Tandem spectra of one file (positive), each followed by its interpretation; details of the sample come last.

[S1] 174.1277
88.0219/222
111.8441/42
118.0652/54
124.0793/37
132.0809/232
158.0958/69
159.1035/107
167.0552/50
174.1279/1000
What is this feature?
Ion formula C12H16N+; adduct and structure open. This scan alone may not settle the call. tR 15.9 min.

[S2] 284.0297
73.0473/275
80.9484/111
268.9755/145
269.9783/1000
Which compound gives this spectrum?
Reads as inorganic or metal-containing ion. This scan alone may not settle the call. (p = 0.78). tR 15.8 min.

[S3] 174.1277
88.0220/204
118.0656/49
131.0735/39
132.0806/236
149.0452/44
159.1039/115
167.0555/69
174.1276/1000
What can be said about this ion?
Tentatively 2,2,4-Trimethyl-1,2-dihydroquinoline, CC1=CC(C)(C)Nc2ccccc21 (C12H15N, [M+H]+). (p = 0.70). tR 15.8 min.
Possible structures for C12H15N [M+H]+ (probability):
- 2,2,4-Trimethyl-1,2-dihydroquinoline, CC1=CC(C)(C)Nc2ccccc21 0.70
- other 0.30
Peaks:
- 118.0656 C8H8N+ (loss of C4H8)
- 131.0735 C9H9N+•
- 132.0806 C9H10N+ (loss of C3H6)
- 159.1039 C11H13N+•
- 174.1276 C12H16N+ precursor

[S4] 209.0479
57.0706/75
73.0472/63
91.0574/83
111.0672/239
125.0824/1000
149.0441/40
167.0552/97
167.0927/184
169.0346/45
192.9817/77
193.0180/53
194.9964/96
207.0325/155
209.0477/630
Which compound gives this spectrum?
Low-mass fragments fit 111.0672 C4H7N4+. tR 15.8 min.

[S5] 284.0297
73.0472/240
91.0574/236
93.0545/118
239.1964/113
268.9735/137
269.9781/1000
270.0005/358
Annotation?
Reads as inorganic or metal-containing ion. This scan alone may not settle the call. (p = 0.78). tR 16.0 min.

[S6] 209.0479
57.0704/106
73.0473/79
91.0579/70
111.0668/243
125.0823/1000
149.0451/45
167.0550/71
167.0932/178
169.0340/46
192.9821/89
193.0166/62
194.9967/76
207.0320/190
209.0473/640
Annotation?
Low-mass fragments fit 111.0668 C4H7N4+, 57.0704 C4H9+. tR 15.7 min.

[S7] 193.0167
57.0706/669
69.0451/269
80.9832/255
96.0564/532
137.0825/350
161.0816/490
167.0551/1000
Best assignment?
Reads as magnesium adduct ion (MgC8H9O2S+). This scan alone may not settle the call. (p = 0.92). tR 15.9 min.

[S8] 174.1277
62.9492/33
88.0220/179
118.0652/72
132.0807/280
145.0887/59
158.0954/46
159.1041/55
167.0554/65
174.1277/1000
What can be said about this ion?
[M+H]+ of C12H15N, probably 2,2,4-Trimethyl-1,2-dihydroquinoline, CC1=CC(C)(C)Nc2ccccc21. (p = 0.71). tR 16.0 min.
Possible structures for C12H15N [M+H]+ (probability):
- 2,2,4-Trimethyl-1,2-dihydroquinoline, CC1=CC(C)(C)Nc2ccccc21 0.71
- other 0.29
Peaks:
- 118.0652 C8H8N+ (loss of C4H8)
- 132.0807 C9H10N+ (loss of C3H6)
- 145.0887 C10H11N+•
- 159.1041 C11H13N+•
- 174.1277 C12H16N+ precursor

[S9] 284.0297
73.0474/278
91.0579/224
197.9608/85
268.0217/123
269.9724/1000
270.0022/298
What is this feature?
Reads as inorganic or metal-containing ion. This scan alone may not settle the call. (p = 0.78). tR 15.9 min.

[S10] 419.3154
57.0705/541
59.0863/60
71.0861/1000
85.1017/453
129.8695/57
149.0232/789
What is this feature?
Ion C26H43O4+, likely [M+H]+ of C26H42O4; structure open. Class: Benzene and substituted derivatives. (p = 0.98). tR 15.9 min.
Possible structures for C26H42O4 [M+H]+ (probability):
- Diisononyl phthalate, CC(C)CCCCCCOC(=O)c1ccccc1C(=O)OCCCCCCC(C)C 0.30
- Bis(3,5,5-trimethylhexyl) phthalate, CC(CCOC(=O)c1ccccc1C(=O)OCCC(C)CC(C)(C)C)CC(C)(C)C 0.05
- bis(2,4-dimethylheptyl) benzene-1,2-dicarboxylate, CCCC(C)CC(C)COC(=O)c1ccccc1C(=O)OCC(C)CC(C)CCC 0.03
- other 0.62
Peaks:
- 57.0705 C4H9+
- 59.0863 C4H11+
- 71.0861 C5H11+
- 85.1017 C6H13+
- 149.0232 C8H5O3+

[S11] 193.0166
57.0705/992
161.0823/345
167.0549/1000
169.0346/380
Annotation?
Reads as siloxane background ion. This scan alone may not settle the call. (p = 0.93). tR 15.8 min.

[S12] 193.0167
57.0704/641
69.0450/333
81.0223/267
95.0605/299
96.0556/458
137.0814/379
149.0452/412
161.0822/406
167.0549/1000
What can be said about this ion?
Reads as magnesium adduct ion (MgC8H9O2S+). This scan alone may not settle the call. (p = 0.92). tR 15.8 min.

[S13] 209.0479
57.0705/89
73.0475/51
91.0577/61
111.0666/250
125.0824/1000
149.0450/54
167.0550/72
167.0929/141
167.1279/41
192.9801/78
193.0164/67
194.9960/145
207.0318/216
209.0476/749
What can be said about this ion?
Low-mass fragments fit 149.0450 C5H9O5+, 111.0666 C4H7N4+. tR 15.9 min.

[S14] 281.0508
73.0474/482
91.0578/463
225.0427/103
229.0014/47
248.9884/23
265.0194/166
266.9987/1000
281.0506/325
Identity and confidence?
Reads as siloxane background ion. (p = 0.95). tR 16.0 min.

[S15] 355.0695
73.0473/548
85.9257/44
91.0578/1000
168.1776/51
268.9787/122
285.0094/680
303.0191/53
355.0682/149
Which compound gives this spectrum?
Reads as siloxane background ion. (p = 0.95). tR 16.0 min.

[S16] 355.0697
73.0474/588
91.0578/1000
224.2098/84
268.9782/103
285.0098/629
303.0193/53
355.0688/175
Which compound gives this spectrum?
Reads as siloxane background ion. (p = 0.95). tR 15.9 min.

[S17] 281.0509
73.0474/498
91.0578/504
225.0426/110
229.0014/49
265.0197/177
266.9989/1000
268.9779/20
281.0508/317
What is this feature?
Reads as siloxane background ion. (p = 0.95). tR 15.8 min.

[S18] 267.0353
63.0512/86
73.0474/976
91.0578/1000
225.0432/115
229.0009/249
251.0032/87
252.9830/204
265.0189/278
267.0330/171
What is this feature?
Reads as iron adduct ion (FeC8H19O4S+). This scan alone may not settle the call. (p = 0.83). tR 15.7 min.

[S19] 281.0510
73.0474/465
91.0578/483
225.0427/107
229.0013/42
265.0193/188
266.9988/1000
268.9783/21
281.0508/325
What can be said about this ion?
Reads as siloxane background ion. (p = 0.95). tR 15.7 min.

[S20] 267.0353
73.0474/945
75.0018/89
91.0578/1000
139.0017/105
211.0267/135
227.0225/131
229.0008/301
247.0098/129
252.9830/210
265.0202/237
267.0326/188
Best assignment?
Reads as iron adduct ion (FeC8H19O4S+). This scan alone may not settle the call. (p = 0.83). tR 15.8 min.

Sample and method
Source given for the study: environmental samples
MS platform: Q Exactive
Run details: method: LC-MS/MS positive mode, Q Exactive; material: seawater dissolved organic matter (PPL extract); setting: shipboard incubation experiment
Dataset: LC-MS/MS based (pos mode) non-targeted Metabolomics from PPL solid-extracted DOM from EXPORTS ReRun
